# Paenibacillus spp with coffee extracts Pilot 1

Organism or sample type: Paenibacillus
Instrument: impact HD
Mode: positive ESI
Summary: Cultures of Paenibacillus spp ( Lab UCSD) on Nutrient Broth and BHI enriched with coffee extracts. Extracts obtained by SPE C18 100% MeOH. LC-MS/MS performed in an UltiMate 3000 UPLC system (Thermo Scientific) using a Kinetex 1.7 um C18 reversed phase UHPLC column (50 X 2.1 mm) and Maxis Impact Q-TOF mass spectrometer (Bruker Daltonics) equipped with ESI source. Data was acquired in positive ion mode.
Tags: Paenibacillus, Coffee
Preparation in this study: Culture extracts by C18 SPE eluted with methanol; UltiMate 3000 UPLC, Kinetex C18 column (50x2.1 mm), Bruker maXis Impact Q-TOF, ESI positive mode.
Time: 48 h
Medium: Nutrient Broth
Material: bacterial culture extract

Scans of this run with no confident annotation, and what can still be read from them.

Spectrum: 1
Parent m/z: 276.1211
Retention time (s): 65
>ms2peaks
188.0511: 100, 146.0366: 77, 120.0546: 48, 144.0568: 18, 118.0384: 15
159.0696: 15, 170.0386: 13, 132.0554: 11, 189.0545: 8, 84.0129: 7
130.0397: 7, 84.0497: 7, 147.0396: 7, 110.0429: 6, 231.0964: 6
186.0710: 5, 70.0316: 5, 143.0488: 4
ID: By mass alone: 132.0554 C7H6N3+, 130.0397 C7H4N3+.

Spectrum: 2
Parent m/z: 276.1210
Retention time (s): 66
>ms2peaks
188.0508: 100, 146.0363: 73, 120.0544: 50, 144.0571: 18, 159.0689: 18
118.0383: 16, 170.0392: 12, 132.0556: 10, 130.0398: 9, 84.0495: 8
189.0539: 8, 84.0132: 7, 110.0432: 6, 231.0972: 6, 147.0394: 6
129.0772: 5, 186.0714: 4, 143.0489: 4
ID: By mass alone: 132.0556 C7H6N3+, 130.0398 C7H4N3+.

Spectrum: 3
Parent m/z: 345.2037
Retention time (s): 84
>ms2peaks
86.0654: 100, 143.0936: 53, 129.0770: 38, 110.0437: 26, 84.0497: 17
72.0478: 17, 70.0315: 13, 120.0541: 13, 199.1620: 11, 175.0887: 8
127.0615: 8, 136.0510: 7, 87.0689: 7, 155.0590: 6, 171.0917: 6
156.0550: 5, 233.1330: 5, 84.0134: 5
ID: By mass alone: 171.0917 C11H11N2+, 156.0550 C9H6N3+.

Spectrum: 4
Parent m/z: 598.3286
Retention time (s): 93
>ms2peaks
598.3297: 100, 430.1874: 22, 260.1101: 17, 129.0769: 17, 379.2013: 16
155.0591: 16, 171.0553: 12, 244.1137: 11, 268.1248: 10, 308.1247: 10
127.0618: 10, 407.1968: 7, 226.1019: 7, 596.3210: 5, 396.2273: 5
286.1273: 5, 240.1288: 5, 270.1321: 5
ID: Unassigned.

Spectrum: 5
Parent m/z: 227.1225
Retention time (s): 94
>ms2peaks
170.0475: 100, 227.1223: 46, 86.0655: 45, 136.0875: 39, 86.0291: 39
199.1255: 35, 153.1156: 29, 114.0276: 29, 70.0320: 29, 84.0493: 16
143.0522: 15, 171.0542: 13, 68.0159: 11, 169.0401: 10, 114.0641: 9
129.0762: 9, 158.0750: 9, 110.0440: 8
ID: No annotation.

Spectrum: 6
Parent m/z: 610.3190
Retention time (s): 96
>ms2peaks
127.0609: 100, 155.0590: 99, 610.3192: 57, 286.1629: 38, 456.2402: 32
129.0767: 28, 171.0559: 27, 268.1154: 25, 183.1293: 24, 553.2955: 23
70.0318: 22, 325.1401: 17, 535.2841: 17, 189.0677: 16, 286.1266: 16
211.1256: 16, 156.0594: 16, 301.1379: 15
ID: Precursor loses C2H5NO2 to 535.2841.

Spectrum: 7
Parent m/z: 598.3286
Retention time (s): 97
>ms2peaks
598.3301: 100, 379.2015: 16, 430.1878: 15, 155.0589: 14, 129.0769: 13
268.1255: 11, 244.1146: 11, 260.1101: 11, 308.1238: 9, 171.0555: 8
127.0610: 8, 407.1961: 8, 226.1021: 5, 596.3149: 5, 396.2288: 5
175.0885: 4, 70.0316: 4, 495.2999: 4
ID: No annotation.

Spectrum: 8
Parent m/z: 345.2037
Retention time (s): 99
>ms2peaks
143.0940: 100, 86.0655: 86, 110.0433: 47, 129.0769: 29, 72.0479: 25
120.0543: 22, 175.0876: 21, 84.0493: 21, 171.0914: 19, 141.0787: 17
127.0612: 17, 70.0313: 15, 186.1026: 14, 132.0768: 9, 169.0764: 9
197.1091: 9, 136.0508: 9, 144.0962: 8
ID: By mass alone: 171.0914 C11H11N2+.

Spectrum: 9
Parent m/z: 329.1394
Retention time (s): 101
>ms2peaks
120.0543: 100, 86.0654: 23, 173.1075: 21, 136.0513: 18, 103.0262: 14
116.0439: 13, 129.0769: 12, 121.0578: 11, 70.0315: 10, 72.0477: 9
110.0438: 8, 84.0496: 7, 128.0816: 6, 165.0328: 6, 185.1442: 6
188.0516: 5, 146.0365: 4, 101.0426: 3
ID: By mass alone: 173.1075 C11H13N2+, 128.0816 C5H10N3O+.

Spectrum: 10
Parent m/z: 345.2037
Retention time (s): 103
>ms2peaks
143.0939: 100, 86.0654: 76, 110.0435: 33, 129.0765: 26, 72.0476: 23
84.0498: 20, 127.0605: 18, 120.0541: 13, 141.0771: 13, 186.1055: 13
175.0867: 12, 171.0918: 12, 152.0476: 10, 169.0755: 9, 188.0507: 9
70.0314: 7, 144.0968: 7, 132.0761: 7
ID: By mass alone: 171.0918 C11H11N2+, 141.0771 C5H9N4O+.

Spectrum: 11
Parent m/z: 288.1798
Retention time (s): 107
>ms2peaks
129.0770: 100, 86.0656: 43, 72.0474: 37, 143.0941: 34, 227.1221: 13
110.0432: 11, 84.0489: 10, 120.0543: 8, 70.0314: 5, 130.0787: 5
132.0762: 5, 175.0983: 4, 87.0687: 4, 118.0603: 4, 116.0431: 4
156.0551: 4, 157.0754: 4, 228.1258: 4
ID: Reads as magnesium adduct ion (MgC13H28O5+). Confidence 0.64.

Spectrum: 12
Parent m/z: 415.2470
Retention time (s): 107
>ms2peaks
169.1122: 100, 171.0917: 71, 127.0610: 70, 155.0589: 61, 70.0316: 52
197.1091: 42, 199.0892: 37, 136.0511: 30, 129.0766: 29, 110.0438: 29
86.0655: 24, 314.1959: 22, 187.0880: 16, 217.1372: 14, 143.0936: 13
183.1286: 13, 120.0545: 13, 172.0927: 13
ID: By mass alone: 171.0917 C11H11N2+.

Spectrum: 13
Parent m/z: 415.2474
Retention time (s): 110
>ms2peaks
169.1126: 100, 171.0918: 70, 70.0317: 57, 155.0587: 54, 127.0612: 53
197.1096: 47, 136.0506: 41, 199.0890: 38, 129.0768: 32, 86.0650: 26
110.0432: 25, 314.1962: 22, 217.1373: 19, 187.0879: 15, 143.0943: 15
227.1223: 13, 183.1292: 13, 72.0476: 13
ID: By mass alone: 171.0918 C11H11N2+.

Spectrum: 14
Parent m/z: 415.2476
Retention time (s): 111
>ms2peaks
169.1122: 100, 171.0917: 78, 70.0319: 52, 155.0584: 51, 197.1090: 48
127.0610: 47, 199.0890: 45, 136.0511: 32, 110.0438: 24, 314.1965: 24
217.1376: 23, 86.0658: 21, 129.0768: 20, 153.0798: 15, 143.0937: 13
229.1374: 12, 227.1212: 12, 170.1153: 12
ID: By mass alone: 171.0917 C11H11N2+.

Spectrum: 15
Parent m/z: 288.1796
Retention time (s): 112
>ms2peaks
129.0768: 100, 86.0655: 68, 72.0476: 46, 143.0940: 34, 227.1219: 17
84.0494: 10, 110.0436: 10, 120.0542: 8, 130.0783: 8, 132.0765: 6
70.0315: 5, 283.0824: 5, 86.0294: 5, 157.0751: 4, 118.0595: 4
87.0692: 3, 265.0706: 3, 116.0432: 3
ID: Reads as magnesium adduct ion (MgC13H28O5+). Confidence 0.64.

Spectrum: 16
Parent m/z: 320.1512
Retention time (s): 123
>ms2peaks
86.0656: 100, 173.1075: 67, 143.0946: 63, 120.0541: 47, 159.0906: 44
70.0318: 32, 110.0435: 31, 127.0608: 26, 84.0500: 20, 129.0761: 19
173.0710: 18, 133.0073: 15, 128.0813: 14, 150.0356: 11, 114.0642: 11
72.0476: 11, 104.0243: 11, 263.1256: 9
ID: By mass alone: 173.1075 C11H13N2+, 128.0813 C5H10N3O+.

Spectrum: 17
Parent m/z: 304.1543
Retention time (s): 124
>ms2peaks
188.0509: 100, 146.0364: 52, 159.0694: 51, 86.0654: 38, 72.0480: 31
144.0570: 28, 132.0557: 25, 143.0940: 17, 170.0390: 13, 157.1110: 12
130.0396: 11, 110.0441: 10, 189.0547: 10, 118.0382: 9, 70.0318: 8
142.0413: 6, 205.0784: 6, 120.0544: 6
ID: By mass alone: 132.0557 C7H6N3+, 130.0396 C7H4N3+.

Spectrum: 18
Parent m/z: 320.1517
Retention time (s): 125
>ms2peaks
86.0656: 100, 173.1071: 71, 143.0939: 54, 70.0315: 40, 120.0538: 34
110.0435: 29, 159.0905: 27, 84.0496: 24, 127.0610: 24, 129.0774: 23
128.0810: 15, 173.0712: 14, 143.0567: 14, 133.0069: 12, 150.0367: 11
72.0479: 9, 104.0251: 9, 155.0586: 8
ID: By mass alone: 173.1071 C11H13N2+.

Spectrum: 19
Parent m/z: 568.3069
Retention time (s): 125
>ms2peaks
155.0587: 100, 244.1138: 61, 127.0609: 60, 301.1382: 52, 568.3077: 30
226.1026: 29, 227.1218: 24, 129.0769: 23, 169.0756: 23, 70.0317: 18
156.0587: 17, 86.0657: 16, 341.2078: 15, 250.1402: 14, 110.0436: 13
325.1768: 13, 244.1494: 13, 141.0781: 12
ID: No annotation.

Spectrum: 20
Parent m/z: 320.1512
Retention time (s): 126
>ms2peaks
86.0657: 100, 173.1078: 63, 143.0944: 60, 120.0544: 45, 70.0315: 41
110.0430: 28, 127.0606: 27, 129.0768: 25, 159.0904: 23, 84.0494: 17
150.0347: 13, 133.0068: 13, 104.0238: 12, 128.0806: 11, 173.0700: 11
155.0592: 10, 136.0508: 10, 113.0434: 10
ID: By mass alone: 173.1078 C11H13N2+.

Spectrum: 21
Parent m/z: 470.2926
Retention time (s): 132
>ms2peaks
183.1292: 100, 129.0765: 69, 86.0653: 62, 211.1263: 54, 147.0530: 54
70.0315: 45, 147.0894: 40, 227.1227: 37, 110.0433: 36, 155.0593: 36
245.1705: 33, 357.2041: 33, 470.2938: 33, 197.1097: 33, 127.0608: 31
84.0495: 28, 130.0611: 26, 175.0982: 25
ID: No annotation.

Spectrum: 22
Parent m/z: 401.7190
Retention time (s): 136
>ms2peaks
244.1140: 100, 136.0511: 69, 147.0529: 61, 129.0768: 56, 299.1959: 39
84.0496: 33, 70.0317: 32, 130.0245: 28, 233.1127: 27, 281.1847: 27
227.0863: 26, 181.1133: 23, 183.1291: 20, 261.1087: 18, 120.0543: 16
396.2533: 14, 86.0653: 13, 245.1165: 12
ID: Not annotated.

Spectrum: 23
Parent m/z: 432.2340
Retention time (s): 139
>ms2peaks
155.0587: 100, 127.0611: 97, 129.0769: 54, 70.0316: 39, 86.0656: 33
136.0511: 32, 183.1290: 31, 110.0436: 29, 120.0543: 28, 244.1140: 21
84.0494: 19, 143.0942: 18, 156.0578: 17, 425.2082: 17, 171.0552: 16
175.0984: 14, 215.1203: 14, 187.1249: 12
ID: No annotation.

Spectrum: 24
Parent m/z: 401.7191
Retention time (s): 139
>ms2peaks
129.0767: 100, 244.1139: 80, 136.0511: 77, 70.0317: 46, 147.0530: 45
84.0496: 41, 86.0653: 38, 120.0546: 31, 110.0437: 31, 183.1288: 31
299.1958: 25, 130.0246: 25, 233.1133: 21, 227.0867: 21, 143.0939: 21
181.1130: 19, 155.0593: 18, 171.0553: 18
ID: No annotation.

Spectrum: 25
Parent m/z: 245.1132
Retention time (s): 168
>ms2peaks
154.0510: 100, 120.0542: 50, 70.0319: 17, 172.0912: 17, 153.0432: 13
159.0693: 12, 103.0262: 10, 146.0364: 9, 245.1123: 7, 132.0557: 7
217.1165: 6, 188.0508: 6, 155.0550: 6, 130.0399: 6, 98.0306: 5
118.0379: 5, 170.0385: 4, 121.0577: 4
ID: By mass alone: 132.0557 C7H6N3+, 130.0399 C7H4N3+.
